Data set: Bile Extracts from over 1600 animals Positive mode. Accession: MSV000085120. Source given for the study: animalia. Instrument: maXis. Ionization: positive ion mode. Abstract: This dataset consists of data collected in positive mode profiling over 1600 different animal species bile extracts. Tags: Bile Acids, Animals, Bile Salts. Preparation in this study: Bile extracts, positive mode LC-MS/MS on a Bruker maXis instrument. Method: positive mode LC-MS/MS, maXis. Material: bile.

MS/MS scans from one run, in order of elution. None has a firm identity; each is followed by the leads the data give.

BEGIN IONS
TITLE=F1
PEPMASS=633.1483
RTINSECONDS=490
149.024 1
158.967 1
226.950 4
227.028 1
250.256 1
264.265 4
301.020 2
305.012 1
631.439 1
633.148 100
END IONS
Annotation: Likely siloxane background ion. A better scan would help confirm this. (p = 0.93)

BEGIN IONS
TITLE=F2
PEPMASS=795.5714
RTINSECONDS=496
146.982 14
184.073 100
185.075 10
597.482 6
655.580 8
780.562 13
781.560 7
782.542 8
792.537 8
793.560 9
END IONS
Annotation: Tentative composition C45H81NO8P+.

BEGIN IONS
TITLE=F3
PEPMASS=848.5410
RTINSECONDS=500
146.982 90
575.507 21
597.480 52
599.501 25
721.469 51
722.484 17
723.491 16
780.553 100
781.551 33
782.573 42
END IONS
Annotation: Tentative composition C45H80NNaO10P+. This ion alone may not settle the call. (p = 0.74).
Annotated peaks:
- 146.982 C2H5NaO4P+
- 575.507 C37H67O4+

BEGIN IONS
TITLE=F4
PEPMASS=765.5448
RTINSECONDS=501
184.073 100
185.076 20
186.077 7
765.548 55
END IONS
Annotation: A weak lead: SM 38:6;O3, C43H77N2O7P, [M+H]+. A better scan would help confirm this. (p = 0.57).
Annotated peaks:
- 184.073 C5H15NO4P+
- 765.548 precursor

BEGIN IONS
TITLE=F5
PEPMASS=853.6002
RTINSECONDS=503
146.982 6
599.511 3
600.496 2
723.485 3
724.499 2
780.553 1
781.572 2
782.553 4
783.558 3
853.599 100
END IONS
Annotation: Tentative composition C47H86N2O9P+. A better scan would help confirm this. (p = 0.73).
Annotated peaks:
- 600.496 C38H66NO4+
- 724.499 C44H71NO5P+
- 780.553 C44H79NO8P+ (loss of C3H7NO)
- 782.553 C47H77NO6P+ (loss of H9NO3)
- 853.599 precursor

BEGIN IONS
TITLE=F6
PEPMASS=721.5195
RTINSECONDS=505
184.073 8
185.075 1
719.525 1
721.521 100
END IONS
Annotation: Likely formula C41H73N2O6P ([M+H]+, ion C41H74N2O6P+). A better scan would help confirm this. (p = 0.71).
Annotated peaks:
- 184.073 C5H15NO4P+
- 721.521 precursor

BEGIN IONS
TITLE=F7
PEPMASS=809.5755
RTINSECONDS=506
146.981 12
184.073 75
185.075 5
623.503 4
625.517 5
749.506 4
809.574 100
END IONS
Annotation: Tentative composition C45H82N2O8P+. A better scan would help confirm this. (p = 0.82).
Annotated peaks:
- 184.073 C5H15NO4P+
- 749.506 C43H74O8P+ (loss of C2H8N2)
- 809.574 precursor

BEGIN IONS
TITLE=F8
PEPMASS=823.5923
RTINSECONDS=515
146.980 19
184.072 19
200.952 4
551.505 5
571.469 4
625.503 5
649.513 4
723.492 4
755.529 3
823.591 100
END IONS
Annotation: Tentative composition C46H84N2O8P+.
